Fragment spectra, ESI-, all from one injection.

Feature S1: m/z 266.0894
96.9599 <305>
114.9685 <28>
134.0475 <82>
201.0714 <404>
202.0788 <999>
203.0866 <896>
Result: Ion formula probably C10H12N5O4-. Much of the strong signal is not assigned to this ion. The spectrum may be mixed. Observed at 405 s. CE 50.

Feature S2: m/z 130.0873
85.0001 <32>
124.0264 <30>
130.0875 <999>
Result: Composition C6H12NO2-; not identified further. A better scan would help confirm this. Observed at 411 s. CE 20.

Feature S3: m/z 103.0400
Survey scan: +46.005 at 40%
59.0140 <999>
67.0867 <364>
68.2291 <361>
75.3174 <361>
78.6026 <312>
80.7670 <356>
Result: Composition C4H7O3-; not identified further. A better scan would help confirm this. Much of the strong signal is not assigned to this ion. Observed at 411 s. CE 40.

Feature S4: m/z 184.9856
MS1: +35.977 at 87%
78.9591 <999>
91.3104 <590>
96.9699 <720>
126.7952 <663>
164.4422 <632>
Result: Tentatively 3-phosphoglyceric acid, O=C(O)C(O)COP(=O)(O)O or a related isomer (C3H7O7P, [M-H]-). Observed at 412 s. CE 50.

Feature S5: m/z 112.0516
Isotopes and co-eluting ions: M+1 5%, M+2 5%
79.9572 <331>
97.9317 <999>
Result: Ion formula probably C4H6N3O-. Possibly formed in the source. Much of the strong signal is not assigned to this ion. Observed at 412 s. CE 40.

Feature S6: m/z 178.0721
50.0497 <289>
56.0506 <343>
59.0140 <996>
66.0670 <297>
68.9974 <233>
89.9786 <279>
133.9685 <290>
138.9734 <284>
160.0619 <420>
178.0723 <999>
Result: C6H12NO5-; most likely C6H13NO5 as [M-H]-. No structure assigned. The spectrum may be mixed. Observed at 418 s. CE 30.
Fragment ions: m/z 178.0723 C6H12NO5- precursor; m/z 160.0619 C6H10NO4- loss of H2O; m/z 68.9974 C3HO2-; m/z 59.0140 C2H3O2-; m/z 56.0506 C3H6N-
Possible structures for C6H13NO5 [M-H]- (probability): Kanosamine, NC(C(O)C=O)C(O)C(O)CO, p=0.13; Glucosamine, NC1C(O)OC(CO)C(O)C1O, p=0.06; 5-[(1R)-2-amino-1-hydroxyethyl]oxolane-2,3,4-triol, NCC(O)C1OC(O)C(O)C1O, p=0.04; not listed, p=0.77

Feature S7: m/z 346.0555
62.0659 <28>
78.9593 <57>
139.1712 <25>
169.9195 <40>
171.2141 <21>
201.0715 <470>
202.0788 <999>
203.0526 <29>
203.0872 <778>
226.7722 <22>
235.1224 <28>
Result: Ion formula probably C10H13N5O7P-. Much of the strong signal is not assigned to this ion. Observed at 418 s. CE 50.

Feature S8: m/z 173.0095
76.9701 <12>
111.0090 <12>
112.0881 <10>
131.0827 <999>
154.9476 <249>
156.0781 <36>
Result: Ion formula probably C6H5O6-. Much of the strong signal is not assigned to this ion. The spectrum may be mixed. Observed at 419 s. CE 40.

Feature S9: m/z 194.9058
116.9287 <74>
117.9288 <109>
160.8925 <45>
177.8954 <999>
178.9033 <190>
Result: Reads as inorganic or metal-containing ion. Observed at 420 s. CE 40.

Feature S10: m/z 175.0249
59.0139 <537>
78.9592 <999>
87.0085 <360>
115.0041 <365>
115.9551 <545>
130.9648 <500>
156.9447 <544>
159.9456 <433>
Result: Composition C6H7O6-; not identified further. Much of the strong signal is not assigned to this ion. The spectrum may be mixed. Observed at 423 s. CE 30.

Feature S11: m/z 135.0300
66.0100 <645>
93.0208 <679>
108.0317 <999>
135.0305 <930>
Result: Ion formula probably C4H7O5-. Another ion of the same compound would help confirm this. The spectrum may be mixed. Observed at 424 s. CE 10.

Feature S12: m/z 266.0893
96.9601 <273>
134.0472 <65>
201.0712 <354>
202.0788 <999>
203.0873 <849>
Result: Ion formula probably C10H12N5O4-. Much of the strong signal is not assigned to this ion. The spectrum may be mixed. Observed at 428 s. CE 50.

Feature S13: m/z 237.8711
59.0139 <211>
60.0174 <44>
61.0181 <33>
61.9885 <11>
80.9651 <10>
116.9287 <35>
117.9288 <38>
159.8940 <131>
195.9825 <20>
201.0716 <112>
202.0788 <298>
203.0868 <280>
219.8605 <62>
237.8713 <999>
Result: Neutral losses: H2O to 219.8605. No confident formula. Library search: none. Observed at 429 s. CE 40.

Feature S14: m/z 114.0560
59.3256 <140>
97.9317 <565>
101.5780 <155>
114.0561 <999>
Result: Ion formula probably C5H8NO2-. A better scan would help confirm this. Observed at 430 s. CE 40.

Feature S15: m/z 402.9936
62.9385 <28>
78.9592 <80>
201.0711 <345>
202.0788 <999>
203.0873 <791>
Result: Composition C9H13N2O12P2-; not identified further. A better scan would help confirm this. Much of the strong signal is not assigned to this ion. Observed at 430 s. CE 50.

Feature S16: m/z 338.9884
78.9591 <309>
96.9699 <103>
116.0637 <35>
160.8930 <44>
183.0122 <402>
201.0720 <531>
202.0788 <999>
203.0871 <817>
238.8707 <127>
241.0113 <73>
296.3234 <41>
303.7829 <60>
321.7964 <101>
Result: Ion formula probably C6H13O12P2-. Much of the strong signal is not assigned to this ion. The spectrum may be mixed. Observed at 432 s. CE 50.

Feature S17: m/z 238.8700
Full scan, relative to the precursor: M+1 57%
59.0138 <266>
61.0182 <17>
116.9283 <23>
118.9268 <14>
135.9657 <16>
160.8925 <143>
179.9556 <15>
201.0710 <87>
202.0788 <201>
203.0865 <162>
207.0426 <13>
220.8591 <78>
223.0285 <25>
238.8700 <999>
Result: Neutral losses: H2O to 220.8591. No confident formula. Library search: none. Observed at 433 s. CE 40.

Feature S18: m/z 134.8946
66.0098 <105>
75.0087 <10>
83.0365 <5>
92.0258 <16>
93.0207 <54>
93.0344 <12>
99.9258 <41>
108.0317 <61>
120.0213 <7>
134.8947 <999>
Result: No confident formula. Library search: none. Observed at 436 s. CE 40.

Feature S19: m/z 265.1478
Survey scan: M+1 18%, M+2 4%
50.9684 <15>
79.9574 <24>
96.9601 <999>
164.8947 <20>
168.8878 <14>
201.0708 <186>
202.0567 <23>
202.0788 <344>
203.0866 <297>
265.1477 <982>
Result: Likely Dodecyl sulfate, CCCCCCCCCCCCOS(=O)(=O)O or a close isomer (C12H26O4S, [M-H]-). Observed at 440 s. CE 40.
Fragment ions: m/z 265.1477 C12H25O4S- precursor; m/z 96.9601 HO4S-
Possible structures for C12H26O4S [M-H]- (probability): Dodecyl sulfate, CCCCCCCCCCCCOS(=O)(=O)O, p=0.84; not listed, p=0.16

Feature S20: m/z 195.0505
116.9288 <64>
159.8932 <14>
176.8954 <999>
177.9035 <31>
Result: Ion formula probably C6H11O7-. Observed at 442 s. CE 30.

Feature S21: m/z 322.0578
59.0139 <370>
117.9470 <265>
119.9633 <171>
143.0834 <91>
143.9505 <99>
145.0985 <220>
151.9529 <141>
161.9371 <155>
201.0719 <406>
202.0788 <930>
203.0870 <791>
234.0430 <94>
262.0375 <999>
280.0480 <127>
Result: Neutral losses: C2H2O to 280.0480, C2H4O2 to 262.0375. Small ions: 145.0985 C6H13N2O2-, 59.0139 C2H3O2-. No confident formula. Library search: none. Observed at 442 s. CE 40.

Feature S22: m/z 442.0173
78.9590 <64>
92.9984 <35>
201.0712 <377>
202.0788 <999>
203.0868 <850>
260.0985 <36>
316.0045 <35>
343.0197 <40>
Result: Probably not a sample metabolite as such: copper adduct ion, CuC14H19O12-. The spectrum may be mixed. Observed at 442 s. CE 50.

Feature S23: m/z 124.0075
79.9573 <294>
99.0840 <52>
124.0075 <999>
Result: C2H6NO3S-; most likely C2H7NO3S as [M-H]-. No structure assigned. A better scan would help confirm this. Observed at 443 s. CE 30.
Possible structures for C2H7NO3S [M-H]- (probability): Taurine, NCCS(=O)(=O)O, p=0.39; dimethylsulfamic acid, CN(C)S(=O)(=O)O, p=0.04; not listed, p=0.57

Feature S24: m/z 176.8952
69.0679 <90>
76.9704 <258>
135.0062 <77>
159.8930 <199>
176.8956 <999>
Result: Reads as inorganic or metal-containing ion. Observed at 444 s. CE 40.

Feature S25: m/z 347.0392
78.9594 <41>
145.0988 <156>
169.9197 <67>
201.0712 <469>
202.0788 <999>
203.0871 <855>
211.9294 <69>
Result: Small ions: 145.0988 C6H13N2O2-. Formula candidates: C16H16BrN2O2- (score 0.31, explains 81%); C17H12FO5S- (score 0.25, explains 70%). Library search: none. Observed at 446 s. CE 30.

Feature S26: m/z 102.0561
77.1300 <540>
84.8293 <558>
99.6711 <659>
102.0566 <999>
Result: Ion formula probably C4H8NO2-. Possibly formed in the source. Observed at 450 s. CE 50.

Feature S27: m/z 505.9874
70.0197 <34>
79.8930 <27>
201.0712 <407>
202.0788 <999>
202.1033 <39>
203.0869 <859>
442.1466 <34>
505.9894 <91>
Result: Probably not a sample metabolite as such: copper adduct ion, CuC13H18N3O12Cl-. Observed at 451 s. CE 10.

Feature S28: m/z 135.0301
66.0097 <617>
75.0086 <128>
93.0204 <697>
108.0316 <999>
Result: Composition C4H7O5-; not identified further. The spectrum may be mixed. Observed at 452 s. CE 10.

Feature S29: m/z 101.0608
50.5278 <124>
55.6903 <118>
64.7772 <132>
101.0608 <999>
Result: Composition C5H9O2-; not identified further. A better scan would help confirm this. The spectrum may be mixed. Observed at 453 s. CE 50.

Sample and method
MS platform: Thermo Orbitrap Exploris 120
Preparation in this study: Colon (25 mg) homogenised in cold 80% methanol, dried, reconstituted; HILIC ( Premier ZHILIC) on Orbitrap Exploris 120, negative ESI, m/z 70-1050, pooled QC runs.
Run type: pooled QC
Sample metadata: chromatography: HILIC; Premier ZHILIC column (2.1 × 100 mm, 1.7 μm); material: Colon
Project: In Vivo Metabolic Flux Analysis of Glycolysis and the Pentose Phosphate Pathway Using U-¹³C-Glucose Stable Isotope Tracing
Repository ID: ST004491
